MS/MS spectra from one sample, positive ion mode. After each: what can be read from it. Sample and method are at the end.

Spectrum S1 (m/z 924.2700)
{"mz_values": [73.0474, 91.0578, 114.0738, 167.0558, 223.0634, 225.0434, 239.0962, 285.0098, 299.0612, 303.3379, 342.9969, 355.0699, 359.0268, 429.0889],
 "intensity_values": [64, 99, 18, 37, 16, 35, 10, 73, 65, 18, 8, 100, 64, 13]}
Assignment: Reads as siloxane background ion. Estimated probability 0.95. RT = 13.8 min

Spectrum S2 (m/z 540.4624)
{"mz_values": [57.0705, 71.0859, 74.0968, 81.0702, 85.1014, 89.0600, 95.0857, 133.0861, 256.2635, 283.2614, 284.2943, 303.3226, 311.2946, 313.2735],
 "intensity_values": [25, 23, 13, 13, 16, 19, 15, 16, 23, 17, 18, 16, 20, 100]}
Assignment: Best ion formula, uncertain: C32H62NO5+. Estimated probability 0.58. RT = 12.2 min.
Annotated peaks: 311.2946 C20H39O2+ | 256.2635 C16H34NO+ | 95.0857 C7H11+ | 85.1014 C6H13+ | 81.0702 C6H9+ | 74.0968 C4H12N+ | 71.0859 C5H11+ | 57.0705 C4H9+

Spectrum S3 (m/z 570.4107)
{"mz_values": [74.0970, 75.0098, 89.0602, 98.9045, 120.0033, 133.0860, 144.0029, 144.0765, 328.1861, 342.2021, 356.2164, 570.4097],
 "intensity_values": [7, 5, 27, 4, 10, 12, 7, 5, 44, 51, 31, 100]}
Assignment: Small ions: 133.0860 C6H13O3+, 89.0602 C4H9O2+, 74.0970 C4H12N+. Possible markers: 133.0860 (polyethylene glycol unit), 89.0602 (polyethylene glycol unit). RT = 12.5 min

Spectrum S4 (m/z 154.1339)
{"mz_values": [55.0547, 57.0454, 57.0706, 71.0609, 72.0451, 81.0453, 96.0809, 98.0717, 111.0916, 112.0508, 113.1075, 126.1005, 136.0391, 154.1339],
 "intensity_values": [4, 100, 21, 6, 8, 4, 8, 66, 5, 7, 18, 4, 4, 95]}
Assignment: C8H16N3+; most likely C8H15N3 as [M+H]+. No structure assigned. Estimated probability 0.89. RT = 14.7 min.
Annotated peaks: 154.1339 C8H16N3+ (precursor) | 113.1075 C6H13N2+ (C2H3N lost) | 111.0916 C6H11N2+ (C2H5N lost) | 98.0717 C4H8N3+ (C4H8 lost) | 96.0809 C6H10N+ (C2H6N2 lost) | 81.0453 C4H5N2+ (C4H11N lost) | 71.0609 C3H7N2+ (C5H9N lost) | 57.0706 C4H9+ (C4H7N3 lost) | 57.0454 C2H5N2+ (C6H11N lost) | 55.0547 C4H7+ (C4H9N3 lost)

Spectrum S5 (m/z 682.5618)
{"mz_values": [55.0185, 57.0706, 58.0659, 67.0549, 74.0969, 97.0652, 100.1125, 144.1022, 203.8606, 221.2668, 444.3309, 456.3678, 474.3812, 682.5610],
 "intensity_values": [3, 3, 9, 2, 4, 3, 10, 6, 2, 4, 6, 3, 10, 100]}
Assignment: Small ions: 144.1022 C7H14NO2+, 100.1125 C6H14N+, 97.0652 C6H9O+, 74.0969 C4H12N+, 55.0185 C3H3O+. RT = 12.2 min

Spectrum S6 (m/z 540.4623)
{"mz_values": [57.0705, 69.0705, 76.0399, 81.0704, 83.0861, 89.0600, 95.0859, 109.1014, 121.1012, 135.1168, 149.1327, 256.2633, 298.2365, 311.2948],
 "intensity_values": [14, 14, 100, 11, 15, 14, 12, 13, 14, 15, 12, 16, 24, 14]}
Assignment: Tentatively CC(C)CCCCCCCCCCCC(=O)OC(CCCCCCCCCC(C)C)CC(=O)NCC(=O)O or a related isomer (C32H61NO5, [M+H]+). Class: Carboxylic acids and derivatives. Estimated probability 0.52. RT = 12.8 min.
Chance of each structure for C32H61NO5 [M+H]+: CC(C)CCCCCCCCCCCC(=O)OC(CCCCCCCCCC(C)C)CC(=O)NCC(=O)O: 34% | 2-(8-pentadecanoyloxypentadecanoylamino)acetic acid, CCCCCCCCCCCCCCC(=O)OC(CCCCCCC)CCCCCCC(=O)NCC(=O)O: 12% | none of these: 54%
Annotated peaks: 311.2948 C20H39O2+ | 256.2633 C16H34NO+ | 149.1327 C11H17+ | 135.1168 C10H15+ | 121.1012 C9H13+ | 109.1014 C8H13+ | 95.0859 C7H11+ | 83.0861 C6H11+ | 81.0704 C6H9+ | 76.0399 C2H6NO2+ | 69.0705 C5H9+ | 57.0705 C4H9+

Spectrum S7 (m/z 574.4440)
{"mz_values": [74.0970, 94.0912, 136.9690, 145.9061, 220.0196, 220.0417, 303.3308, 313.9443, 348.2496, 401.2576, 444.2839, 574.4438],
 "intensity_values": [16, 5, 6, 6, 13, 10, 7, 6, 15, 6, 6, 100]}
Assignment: Best ion formula, uncertain: C33H61NNaO5+. This ion alone may not settle the call. RT = 13.0 min

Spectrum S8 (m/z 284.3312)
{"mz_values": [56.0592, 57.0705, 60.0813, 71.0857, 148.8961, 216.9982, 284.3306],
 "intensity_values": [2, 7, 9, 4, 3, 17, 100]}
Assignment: The ion is C19H42N+. RT = 12.7 min

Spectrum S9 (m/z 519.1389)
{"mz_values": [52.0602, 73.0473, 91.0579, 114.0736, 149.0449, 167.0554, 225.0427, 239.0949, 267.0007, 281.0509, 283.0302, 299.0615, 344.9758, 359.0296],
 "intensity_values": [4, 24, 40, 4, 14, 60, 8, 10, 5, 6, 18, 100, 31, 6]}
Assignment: Reads as siloxane background ion. Estimated probability 0.95. RT = 13.1 min

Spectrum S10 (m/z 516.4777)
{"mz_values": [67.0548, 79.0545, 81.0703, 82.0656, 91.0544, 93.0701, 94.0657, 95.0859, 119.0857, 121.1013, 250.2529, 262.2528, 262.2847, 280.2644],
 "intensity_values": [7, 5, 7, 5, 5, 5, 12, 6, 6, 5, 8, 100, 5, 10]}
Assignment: Tentatively the lipid Cer 34:3;O2 (C34H63NO3, [M+H-H2O]+). Estimated probability 0.53. RT = 13.3 min.
Annotated peaks: 280.2644 C18H34NO+ | 262.2528 C18H32N+ | 250.2529 C17H32N+ | 121.1013 C9H13+ | 119.0857 C9H11+ | 95.0859 C7H11+ | 94.0657 C6H8N+ | 93.0701 C7H9+ | 91.0544 C7H7+ | 82.0656 C5H8N+ | 81.0703 C6H9+ | 79.0545 C6H7+ | 67.0548 C5H7+

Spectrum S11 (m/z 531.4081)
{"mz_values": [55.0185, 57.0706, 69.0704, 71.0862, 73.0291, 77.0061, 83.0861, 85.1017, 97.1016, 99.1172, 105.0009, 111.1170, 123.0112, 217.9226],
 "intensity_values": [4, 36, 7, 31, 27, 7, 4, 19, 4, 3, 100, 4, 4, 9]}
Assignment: Likely CCCCCCCCCCCCOC(=O)CCSCCC(=O)OCCCCCCC(O)CCCCC or a close isomer (C30H58O5S, [M+H]+). Class: Carboxylic acids and derivatives. Estimated probability 0.86. RT = 12.5 min.
Chance of each structure for C30H58O5S [M+H]+: Didodecyl 3,3'-sulphinylbispropionate, CCCCCCCCCCCCOC(=O)CC[S+]([O-])CCC(=O)OCCCCCCCCCCCC: 30% | CCCCCCCCCCCCOC(=O)CCSCCC(=O)OCCCCCCC(O)CCCCC: 5% | CCCCCCCCCCCCOC(=O)CCSCC(O)C(=O)OCCCCCCCCCCCC: 4% | CC(C)CCCCCCCCCOC(=O)CC[S+]([O-])CCC(=O)OCCCCCCCCCC(C)C (in silico): 3% | CCCCCCCCCCCCOC(=O)CCSCCC(=O)OCCCCCCCCCCCCO (in silico): 3% | none of these: 55%
Annotated peaks: 123.0112 C3H7O3S+ | 111.1170 C8H15+ | 105.0009 C3H5O2S+ | 97.1016 C7H13+ | 85.1017 C6H13+ | 77.0061 C2H5OS+ | 73.0291 C3H5O2+ | 71.0862 C5H11+ | 69.0704 C5H9+ | 57.0706 C4H9+

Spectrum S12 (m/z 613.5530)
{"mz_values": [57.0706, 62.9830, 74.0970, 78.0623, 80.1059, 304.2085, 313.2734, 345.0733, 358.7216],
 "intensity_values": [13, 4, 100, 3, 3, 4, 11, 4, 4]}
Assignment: Small ions: 74.0970 C4H12N+. Candidate ion formulas, none certain: C36H73N2O5+, score 0.10. RT = 12.2 min

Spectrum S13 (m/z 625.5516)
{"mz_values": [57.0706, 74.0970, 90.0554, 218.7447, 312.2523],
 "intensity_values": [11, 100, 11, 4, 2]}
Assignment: Candidate ion formulas, none certain: C37H73N2O5+, score 0.57. Top candidate: [M+H]+ of C37H72N2O5. If C37H73N2O5+: fragments: 90.0554 C3H8NO2+, 74.0970 C4H12N+, 57.0706 C4H9+. RT = 12.7 min

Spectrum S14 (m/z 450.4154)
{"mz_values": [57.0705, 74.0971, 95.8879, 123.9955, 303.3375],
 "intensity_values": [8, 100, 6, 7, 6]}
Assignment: Small ions: 74.0971 C4H12N+, 57.0705 C4H9+. RT = 12.6 min

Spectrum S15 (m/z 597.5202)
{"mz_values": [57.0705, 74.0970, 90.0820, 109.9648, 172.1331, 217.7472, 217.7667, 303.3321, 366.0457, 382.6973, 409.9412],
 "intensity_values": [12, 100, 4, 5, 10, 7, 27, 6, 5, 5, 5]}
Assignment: Small ions: 74.0970 C4H12N+, 57.0705 C4H9+. Candidate ion formulas, none certain: C35H69N2O5+, score 0.36. RT = 12.0 min

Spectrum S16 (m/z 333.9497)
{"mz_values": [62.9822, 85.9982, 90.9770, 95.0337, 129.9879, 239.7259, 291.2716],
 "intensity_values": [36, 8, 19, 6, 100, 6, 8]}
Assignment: Reads as inorganic or metal-containing ion. Estimated probability 0.80. RT = 13.6 min

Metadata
Source given for the study: environmental samples
Acquired on: Q Exactive HF
Preparation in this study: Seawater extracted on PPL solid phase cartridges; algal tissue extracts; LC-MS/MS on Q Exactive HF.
Run details: water position: Mid_water; material: seawater dissolved organic matter; setting: kelp forest site 2; extract: PPL solid phase extraction
Project: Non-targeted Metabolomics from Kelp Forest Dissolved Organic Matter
